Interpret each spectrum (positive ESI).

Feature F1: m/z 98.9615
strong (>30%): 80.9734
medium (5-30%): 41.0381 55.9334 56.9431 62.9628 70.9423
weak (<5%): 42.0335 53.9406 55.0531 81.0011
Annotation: Likely inorganic or metal-containing ion.

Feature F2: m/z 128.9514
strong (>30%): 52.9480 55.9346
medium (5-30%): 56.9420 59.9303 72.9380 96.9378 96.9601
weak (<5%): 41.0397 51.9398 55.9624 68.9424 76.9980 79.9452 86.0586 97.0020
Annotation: Likely inorganic or metal-containing ion.

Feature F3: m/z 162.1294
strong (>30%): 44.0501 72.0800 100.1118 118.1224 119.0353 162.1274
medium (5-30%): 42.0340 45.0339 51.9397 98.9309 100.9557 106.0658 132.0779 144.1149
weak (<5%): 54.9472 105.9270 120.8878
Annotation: Mass differences fit C4H8 to 106.0658. By mass alone: 100.1118 C6H14N+, 72.0800 C4H10N+, 42.0340 C2H4N+.

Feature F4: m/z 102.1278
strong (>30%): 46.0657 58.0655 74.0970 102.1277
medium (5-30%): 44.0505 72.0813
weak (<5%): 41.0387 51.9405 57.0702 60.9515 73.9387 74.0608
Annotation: [M+H]+ of C6H15N, probably Triethylamine, CCN(CC)CC. Likely class: Organonitrogen compounds.
Structure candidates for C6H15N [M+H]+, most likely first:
- Triethylamine, CCN(CC)CC (0.80)
- other (0.20)
Fragment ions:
- 46.0657: C2H8N+ (C4H8 lost)
- 58.0655: C3H8N+ (C3H8 lost)
- 72.0813: C4H10N+ (C2H6 lost)
- 74.0970: C4H12N+ (C2H4 lost)
- 102.1277: C6H16N+ (precursor)

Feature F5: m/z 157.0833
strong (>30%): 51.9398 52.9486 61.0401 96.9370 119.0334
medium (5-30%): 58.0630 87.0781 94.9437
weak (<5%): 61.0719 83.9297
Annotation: Likely inorganic or metal-containing ion.

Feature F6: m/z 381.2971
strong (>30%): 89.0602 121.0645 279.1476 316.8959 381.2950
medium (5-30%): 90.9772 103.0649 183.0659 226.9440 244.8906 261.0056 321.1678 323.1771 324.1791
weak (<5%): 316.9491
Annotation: By mass alone: 121.0645 C8H9O+, 89.0602 C4H9O2+.

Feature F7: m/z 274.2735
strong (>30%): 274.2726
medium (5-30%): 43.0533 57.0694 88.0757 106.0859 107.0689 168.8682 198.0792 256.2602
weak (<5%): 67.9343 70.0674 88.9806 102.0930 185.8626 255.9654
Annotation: Ion formula C16H36NO2+; adduct and structure open.

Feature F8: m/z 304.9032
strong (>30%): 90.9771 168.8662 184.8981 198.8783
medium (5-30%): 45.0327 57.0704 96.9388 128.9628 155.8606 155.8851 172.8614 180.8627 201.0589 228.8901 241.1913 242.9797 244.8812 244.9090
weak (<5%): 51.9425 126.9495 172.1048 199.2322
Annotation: Likely inorganic or metal-containing ion.

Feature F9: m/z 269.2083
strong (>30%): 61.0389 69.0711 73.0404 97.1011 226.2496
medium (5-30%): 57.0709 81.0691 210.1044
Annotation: No annotation.

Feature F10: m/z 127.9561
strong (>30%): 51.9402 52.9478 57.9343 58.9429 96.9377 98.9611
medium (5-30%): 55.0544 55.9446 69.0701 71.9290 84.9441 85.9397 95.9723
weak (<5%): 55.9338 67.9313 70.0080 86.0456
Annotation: Likely inorganic or metal-containing ion.

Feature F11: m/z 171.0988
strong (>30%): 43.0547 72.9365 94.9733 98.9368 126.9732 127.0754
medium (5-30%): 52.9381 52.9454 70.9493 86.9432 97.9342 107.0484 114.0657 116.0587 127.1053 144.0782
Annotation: By mass alone: 127.0754 C7H11O2+, 114.0657 C4H8N3O+, 43.0547 C3H7+.

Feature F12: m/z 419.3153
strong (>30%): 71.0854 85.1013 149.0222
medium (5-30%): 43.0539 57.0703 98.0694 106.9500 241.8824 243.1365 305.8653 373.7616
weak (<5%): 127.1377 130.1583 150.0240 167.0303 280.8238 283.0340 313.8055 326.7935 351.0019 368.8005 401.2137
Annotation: By mass alone: 85.1013 C6H13+, 71.0854 C5H11+, 57.0703 C4H9+, 43.0539 C3H7+.

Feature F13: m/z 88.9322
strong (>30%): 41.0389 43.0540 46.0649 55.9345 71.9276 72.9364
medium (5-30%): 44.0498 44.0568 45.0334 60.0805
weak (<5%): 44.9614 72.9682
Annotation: Likely iron adduct ion: FeHO2+.

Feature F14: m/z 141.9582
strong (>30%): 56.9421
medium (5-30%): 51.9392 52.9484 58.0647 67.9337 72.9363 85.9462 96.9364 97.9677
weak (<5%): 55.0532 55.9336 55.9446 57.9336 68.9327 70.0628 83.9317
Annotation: Likely inorganic or metal-containing ion.

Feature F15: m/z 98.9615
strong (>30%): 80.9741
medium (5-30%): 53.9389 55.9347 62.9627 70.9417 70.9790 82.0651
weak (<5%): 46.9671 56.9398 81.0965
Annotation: Likely inorganic or metal-containing ion.

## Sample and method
Source: Homo sapiens
MS platform: 6545 Q-TOF LC/MS
Project: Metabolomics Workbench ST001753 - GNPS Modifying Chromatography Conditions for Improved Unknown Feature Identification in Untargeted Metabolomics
